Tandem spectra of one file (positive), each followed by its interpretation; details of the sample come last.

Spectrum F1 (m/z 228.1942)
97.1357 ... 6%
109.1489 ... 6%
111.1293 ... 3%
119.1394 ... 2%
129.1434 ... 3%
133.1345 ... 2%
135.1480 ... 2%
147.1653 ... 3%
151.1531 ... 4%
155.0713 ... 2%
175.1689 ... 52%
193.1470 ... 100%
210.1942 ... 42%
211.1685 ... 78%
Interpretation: Composition C13H26NO2+; not identified further. This scan alone may not settle the call. Eluted at 11.1 min.

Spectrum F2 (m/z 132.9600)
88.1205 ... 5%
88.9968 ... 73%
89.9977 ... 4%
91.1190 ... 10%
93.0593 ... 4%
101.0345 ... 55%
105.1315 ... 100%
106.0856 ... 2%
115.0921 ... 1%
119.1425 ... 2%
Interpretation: Likely inorganic or metal-containing ion. This scan alone may not settle the call. Estimated probability 0.78. Eluted at 11.1 min.

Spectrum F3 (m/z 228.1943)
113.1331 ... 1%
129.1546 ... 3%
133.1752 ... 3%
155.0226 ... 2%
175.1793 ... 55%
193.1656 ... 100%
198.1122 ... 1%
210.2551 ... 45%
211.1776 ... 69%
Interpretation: Composition C13H26NO2+; not identified further. This scan alone may not settle the call. Much of the strong signal is not assigned to this ion. Eluted at 11.1 min.

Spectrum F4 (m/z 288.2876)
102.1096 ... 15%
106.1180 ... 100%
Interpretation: Best ion formula, uncertain: C17H38NO2+. This scan alone may not settle the call. Much of the strong signal is not assigned to this ion. Eluted at 11.1 min.

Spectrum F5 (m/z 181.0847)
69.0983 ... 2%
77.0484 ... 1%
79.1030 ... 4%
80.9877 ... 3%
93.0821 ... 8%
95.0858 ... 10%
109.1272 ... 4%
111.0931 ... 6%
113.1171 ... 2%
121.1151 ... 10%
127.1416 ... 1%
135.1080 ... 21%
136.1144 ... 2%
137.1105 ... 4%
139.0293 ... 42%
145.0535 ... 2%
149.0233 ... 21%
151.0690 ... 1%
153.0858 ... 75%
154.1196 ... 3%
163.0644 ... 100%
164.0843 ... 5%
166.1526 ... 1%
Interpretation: Best ion formula, uncertain: C10H13O3+. This scan alone may not settle the call. Much of the strong signal is not assigned to this ion. Eluted at 11.1 min.

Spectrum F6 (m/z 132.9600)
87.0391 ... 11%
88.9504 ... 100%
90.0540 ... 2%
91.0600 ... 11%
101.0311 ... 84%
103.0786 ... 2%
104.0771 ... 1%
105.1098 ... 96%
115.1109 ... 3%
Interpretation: Likely inorganic or metal-containing ion. This scan alone may not settle the call. Estimated probability 0.78. Eluted at 11.1 min.

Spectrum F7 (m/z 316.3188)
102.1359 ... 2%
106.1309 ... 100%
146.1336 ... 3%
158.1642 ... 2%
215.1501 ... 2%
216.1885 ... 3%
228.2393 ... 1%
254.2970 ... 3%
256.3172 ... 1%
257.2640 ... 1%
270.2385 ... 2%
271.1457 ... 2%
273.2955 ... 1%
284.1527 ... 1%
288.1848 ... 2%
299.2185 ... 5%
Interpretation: Best ion formula, uncertain: C19H42NO2+. This scan alone may not settle the call. Much of the strong signal is not assigned to this ion. Eluted at 11.1 min.

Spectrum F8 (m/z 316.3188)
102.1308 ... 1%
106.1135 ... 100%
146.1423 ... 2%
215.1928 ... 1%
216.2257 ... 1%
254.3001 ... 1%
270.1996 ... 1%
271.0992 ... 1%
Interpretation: Best ion formula, uncertain: C19H42NO2+. This scan alone may not settle the call. Much of the strong signal is not assigned to this ion. Eluted at 11.2 min.

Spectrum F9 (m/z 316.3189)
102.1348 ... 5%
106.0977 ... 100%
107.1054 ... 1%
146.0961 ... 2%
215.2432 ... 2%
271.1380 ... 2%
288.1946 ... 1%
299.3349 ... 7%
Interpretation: Best ion formula, uncertain: C19H42NO2+. This scan alone may not settle the call. Much of the strong signal is not assigned to this ion. Eluted at 11.2 min.

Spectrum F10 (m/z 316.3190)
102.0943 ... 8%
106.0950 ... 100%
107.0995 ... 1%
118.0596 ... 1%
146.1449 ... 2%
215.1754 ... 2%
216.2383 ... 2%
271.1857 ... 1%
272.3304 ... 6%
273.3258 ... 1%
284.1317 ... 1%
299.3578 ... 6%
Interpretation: Best ion formula, uncertain: C19H42NO2+. This scan alone may not settle the call. Much of the strong signal is not assigned to this ion. Eluted at 11.2 min.

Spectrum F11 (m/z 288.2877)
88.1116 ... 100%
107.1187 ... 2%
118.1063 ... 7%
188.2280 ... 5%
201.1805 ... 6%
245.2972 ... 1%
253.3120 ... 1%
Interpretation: Best ion formula, uncertain: C17H38NO2+. Estimated probability 0.51. Eluted at 11.2 min.
Peak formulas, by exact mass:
  88.1116 C5H14N+

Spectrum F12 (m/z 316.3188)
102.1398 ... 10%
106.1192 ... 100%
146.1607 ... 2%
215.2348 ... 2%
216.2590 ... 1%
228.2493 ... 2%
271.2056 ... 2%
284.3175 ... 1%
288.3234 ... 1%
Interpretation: Best ion formula, uncertain: C19H42NO2+. This scan alone may not settle the call. Much of the strong signal is not assigned to this ion. Eluted at 11.2 min.

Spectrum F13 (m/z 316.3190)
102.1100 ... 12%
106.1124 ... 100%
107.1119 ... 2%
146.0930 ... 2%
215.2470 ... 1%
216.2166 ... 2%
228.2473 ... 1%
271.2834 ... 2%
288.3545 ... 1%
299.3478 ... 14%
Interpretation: Best ion formula, uncertain: C19H42NO2+. This scan alone may not settle the call. Much of the strong signal is not assigned to this ion. Eluted at 11.2 min.

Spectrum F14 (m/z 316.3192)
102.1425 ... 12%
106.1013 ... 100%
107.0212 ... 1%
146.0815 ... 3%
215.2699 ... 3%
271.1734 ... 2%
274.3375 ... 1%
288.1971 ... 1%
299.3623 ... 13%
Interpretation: Best ion formula, uncertain: C19H42NO2+. This scan alone may not settle the call. Much of the strong signal is not assigned to this ion. Eluted at 11.2 min.

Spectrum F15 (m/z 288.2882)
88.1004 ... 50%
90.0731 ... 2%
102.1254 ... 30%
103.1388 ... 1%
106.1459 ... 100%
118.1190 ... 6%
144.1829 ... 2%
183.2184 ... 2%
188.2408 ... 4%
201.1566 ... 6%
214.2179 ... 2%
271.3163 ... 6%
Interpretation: Best ion formula, uncertain: C17H38NO2+. This scan alone may not settle the call. Much of the strong signal is not assigned to this ion. Eluted at 11.3 min.

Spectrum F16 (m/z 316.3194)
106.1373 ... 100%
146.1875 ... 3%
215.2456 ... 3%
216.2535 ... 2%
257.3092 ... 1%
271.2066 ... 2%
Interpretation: Best ion formula, uncertain: C19H42NO2+. This scan alone may not settle the call. Much of the strong signal is not assigned to this ion. Eluted at 11.3 min.

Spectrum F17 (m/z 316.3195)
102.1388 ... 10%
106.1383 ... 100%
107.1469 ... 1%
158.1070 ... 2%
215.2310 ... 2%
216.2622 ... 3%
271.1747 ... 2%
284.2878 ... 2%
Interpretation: Best ion formula, uncertain: C19H42NO2+. This scan alone may not settle the call. Much of the strong signal is not assigned to this ion. Eluted at 11.3 min.

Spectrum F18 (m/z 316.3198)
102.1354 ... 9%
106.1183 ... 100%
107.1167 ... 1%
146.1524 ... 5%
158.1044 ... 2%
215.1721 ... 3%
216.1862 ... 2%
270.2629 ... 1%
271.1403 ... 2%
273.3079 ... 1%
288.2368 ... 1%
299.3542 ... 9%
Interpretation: Best ion formula, uncertain: C19H42NO2+. This scan alone may not settle the call. Much of the strong signal is not assigned to this ion. Eluted at 11.3 min.

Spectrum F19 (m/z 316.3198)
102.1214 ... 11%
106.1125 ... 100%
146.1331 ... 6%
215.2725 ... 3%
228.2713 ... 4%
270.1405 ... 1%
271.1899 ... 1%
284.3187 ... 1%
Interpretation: Best ion formula, uncertain: C19H42NO2+. This scan alone may not settle the call. Much of the strong signal is not assigned to this ion. Eluted at 11.3 min.

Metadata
Species: Homo sapiens
Acquired on: LTQ Orbitrap Velos (Thermo Scientific)
Study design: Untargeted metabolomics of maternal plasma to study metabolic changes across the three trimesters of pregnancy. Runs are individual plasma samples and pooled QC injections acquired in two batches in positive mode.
Material: maternal plasma
Data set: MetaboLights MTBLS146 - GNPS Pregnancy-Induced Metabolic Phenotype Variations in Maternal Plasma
Tags: Homo sapiens
